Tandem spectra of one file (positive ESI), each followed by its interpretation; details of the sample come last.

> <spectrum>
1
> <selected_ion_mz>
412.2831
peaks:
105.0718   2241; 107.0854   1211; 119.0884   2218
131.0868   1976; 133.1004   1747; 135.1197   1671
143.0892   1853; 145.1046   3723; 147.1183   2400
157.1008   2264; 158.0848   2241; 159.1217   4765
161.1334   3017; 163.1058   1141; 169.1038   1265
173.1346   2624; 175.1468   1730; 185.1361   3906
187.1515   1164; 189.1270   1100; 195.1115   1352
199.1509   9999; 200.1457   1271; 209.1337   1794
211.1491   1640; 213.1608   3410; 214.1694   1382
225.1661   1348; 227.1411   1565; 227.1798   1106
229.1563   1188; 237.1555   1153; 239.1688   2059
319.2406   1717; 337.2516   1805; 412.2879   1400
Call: Composition C26H38NO3+; not identified further. Possibly formed in the source. Some main peaks are unassigned, so the spectrum may be mixed. RT 4.2 min.

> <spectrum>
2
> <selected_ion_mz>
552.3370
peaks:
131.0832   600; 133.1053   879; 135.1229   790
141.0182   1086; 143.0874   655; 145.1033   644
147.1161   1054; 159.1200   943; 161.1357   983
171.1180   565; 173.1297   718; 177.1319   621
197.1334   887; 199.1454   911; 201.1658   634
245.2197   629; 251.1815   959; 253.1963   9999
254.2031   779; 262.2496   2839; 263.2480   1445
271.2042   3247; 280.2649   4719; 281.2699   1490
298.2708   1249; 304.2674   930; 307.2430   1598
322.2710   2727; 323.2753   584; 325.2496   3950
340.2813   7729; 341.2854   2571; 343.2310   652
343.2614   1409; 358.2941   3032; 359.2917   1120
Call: Small ions: 171.1180 C13H15+, 143.0874 C11H11+. RT 4.2 min.

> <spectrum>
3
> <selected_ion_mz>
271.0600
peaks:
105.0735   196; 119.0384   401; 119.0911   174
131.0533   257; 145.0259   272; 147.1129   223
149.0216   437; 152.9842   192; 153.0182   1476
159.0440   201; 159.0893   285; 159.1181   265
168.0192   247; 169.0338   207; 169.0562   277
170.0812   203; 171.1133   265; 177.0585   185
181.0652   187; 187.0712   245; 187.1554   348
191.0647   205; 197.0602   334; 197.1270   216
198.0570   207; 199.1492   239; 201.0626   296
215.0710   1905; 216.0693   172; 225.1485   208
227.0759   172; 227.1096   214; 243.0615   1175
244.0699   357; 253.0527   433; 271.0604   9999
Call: Composition C15H11O5+; not identified further. RT 4.2 min.

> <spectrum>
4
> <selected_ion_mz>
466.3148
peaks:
131.0889   2381; 133.1022   1507 C10H13+; 145.1056   1435
147.1168   1555 C11H15+; 157.1030   2502 C12H13+; 158.0821   7504 C7H12NO3+
159.1176   3474 C12H15+; 161.1355   1926; 173.1334   2004 C13H17+
185.1337   2147 C14H17+; 187.1488   1756 C14H19+; 199.1493   2956 C15H19+
209.1294   2573; 211.1476   1933; 213.1651   8734 C16H21+
214.1694   2408; 227.1434   2627 C16H19O+; 227.1829   2441
237.1659   1731 C18H21+; 241.1631   1595; 245.1531   1472 C16H21O2+
255.1745   9999 C18H23O+; 256.1805   1963; 273.1849   1653 C18H25O2+
307.2409   2411; 317.2255   2180; 319.2431   2632 C24H31+
335.2357   5405; 336.2411   2744 C16H34NO6+; 337.2496   7040
353.2466   9276; 354.2496   3371; 355.2618   2512
410.2668   2473 C23H38O6+•; 412.2823   3098 C23H40O6+•; 428.2771   2008
Call: [M+H]+ of C26H43NO6; probably glycocholic acid, CC(CCC(=O)NCC(=O)O)C1CCC2C3C(O)CC4CC(O)CCC4(C)C3CC(O)C12C or a near isomer. RT 4.4 min.
Chance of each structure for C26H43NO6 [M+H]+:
- glycocholic acid, CC(CCC(=O)NCC(=O)O)C1CCC2C3C(O)CC4CC(O)CCC4(C)C3CC(O)C12C (0.22)
- CC(CCC(=O)NCC(=O)O)C1CCC2C3(O)CCC4CC(O)CCC4(C)C3CC(O)C12C (0.20)
- CC(CCC(=O)NCC(=O)O)C1CCC2C3C(O)CC4CC(O)CCC4(C)C3CC(C)C12O (0.03)
- something else (0.55)

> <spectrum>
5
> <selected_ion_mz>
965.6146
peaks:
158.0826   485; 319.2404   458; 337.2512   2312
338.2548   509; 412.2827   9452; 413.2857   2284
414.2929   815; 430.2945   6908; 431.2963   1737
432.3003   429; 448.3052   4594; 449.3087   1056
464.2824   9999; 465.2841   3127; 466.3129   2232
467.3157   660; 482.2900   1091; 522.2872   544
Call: Likely formula C27H46O5S ([2M+H]+, ion C54H93O10S2+). Another ion of the same compound would help confirm this. RT 4.6 min.

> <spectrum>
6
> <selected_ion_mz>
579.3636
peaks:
102.0566   1185 C4H8NO2+; 130.0518   2324 C5H8NO3+; 132.1035   865 C6H14NO2+
148.0630   9999 C8H8N2O+•; 159.0792   1609; 159.1176   828 C12H15+
161.1377   758; 170.0427   1324; 175.1475   881
187.0738   2683 C7H11N2O4+; 187.1410   727; 189.1267   1566
201.1642   763 C15H21+; 205.0309   552; 205.0833   6489 C7H13N2O5+
211.1418   645; 213.1656   700 C16H21+; 231.1804   605
297.2550   617 C17H33N2O2+; 321.2601   2398 C24H33+; 337.2466   936
339.2688   5688 C24H35O+; 340.2735   1455; 368.2929   1274
369.2964   587; 396.2895   4572; 397.2927   1471
412.2878   953 C26H38NO3+; 414.2667   590 C25H36NO4+; 414.3016   1500 C26H40NO3+
415.3064   605; 538.2477   2293; 539.2661   948
543.3354   856; 556.2613   778; 557.2559   620
Call: Likely formula C31H50N2O8 ([M+H]+, ion C31H51N2O8+). RT 4.8 min.
Chance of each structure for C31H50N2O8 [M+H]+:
- CC(CCC(=O)NCC(=O)NC(CCC(=O)O)C(=O)O)C1CCC2C3CCC4CC(O)CCC4(C)C3CC(O)C12C (in silico) (0.12)
- CC(CCC(=O)NCC(=O)NC(CCC(=O)O)C(=O)O)C1CCC2C3C(O)CC4CC(O)CCC4(C)C3CCC12C (in silico) (0.04)
- something else (0.84)

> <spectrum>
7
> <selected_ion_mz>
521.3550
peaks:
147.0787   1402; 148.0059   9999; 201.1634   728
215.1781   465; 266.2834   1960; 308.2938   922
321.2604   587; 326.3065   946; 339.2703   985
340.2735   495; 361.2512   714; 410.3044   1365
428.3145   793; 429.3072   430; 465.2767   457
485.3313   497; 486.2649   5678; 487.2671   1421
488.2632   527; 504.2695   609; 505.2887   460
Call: Ion formula probably C29H49N2O6+. This scan alone may not settle the call. Some main peaks are unassigned, so the spectrum may be mixed. RT 4.8 min.

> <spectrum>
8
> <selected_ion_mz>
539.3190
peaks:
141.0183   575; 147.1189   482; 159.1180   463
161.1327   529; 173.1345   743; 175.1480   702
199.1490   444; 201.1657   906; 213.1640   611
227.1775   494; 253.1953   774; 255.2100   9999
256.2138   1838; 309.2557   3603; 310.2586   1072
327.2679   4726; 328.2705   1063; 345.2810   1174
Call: Composition C29H47O9+; not identified further. Another ion of the same compound would help confirm this. RT 4.9 min.

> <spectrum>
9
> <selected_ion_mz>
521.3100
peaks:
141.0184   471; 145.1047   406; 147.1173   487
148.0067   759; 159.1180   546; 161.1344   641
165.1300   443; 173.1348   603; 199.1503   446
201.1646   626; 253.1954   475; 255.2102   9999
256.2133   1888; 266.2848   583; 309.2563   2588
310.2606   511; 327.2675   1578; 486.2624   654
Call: Small ions: 161.1344 C12H17+, 159.1180 C12H15+. RT 4.9 min.

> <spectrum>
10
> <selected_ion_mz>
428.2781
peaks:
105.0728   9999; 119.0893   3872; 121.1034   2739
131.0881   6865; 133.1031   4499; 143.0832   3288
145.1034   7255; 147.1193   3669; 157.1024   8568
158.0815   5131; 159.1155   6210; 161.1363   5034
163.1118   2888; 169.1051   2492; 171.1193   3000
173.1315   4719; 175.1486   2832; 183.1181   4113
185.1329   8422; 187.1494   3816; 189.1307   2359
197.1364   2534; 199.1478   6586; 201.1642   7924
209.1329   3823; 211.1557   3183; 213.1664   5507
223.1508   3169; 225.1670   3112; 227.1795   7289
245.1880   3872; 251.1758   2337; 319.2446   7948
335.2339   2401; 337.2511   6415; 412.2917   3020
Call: Small ions: 157.1024 C12H13+, 133.1031 C10H13+. RT 4.9 min.

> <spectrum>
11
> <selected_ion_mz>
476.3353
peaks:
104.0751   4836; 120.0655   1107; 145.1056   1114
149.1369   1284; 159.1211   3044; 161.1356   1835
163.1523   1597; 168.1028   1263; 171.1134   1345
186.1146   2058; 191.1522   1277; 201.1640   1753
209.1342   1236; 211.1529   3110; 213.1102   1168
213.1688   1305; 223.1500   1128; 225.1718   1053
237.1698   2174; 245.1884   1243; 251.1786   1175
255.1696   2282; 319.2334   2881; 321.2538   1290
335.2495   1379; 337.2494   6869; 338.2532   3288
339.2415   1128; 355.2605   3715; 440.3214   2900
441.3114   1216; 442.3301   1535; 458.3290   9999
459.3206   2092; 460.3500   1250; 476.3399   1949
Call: Composition C28H46NO5+; not identified further. RT 5.0 min.

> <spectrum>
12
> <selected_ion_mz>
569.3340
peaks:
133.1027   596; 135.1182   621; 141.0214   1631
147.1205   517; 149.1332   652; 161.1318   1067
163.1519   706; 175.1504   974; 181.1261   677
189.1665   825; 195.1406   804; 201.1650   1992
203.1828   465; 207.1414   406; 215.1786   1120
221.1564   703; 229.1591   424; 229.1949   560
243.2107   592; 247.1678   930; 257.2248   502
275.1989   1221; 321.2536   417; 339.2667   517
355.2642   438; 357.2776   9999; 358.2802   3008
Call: Ion formula probably C30H49O10+. This scan alone may not settle the call. RT 5.0 min.

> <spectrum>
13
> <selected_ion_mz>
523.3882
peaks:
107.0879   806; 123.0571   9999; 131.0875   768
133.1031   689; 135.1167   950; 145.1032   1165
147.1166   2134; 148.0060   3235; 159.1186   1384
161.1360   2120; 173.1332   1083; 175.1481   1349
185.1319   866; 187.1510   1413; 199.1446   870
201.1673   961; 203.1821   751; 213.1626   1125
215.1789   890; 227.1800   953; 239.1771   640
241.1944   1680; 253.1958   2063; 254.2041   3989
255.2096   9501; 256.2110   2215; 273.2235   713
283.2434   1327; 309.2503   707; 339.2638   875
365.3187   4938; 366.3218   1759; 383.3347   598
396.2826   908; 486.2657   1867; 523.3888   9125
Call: Small ions: 173.1332 C13H17+, 159.1186 C12H15+, 145.1032 C11H13+, 133.1031 C10H13+, 131.0875 C10H11+. RT 5.0 min.

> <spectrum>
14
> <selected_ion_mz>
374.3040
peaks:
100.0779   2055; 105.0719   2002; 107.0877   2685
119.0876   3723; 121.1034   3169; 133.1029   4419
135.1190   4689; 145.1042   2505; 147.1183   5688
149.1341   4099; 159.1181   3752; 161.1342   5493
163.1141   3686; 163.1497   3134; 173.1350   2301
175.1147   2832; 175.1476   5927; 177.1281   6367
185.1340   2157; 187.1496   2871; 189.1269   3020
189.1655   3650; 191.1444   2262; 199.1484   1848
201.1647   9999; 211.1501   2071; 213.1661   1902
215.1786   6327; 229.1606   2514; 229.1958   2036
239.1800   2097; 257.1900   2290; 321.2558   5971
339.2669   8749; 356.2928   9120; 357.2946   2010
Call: Ion formula probably C24H40NO2+. RT 5.1 min.

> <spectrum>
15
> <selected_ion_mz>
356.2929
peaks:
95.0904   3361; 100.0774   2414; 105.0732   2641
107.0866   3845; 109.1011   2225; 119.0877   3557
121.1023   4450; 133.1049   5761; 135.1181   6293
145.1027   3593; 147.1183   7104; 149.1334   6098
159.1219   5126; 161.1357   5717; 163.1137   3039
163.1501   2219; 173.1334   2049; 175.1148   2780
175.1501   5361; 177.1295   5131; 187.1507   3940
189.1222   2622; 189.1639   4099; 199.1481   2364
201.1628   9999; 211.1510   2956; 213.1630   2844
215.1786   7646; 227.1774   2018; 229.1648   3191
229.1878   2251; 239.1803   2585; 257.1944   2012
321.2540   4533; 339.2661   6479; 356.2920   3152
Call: Ion formula probably C24H38NO+. RT 5.1 min.

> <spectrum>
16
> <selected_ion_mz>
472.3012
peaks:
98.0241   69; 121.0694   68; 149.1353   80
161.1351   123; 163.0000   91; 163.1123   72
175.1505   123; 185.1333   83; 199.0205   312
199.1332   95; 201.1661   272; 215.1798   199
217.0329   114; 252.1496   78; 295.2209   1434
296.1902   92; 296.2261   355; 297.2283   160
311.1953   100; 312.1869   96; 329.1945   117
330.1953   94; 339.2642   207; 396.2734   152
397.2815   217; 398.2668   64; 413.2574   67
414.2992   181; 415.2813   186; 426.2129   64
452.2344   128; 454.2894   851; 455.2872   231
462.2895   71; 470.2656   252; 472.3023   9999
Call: Composition C26H43NNaO5+; not identified further. This scan alone may not settle the call. RT 5.1 min.

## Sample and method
Source given for the study: animalia
Instrument: maXis
Preparation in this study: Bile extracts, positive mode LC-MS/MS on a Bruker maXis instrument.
Material: bile
Method: positive mode LC-MS/MS, maXis
Title: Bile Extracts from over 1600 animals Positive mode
Tags: Bile Acids, Animals, Bile Salts
MassIVE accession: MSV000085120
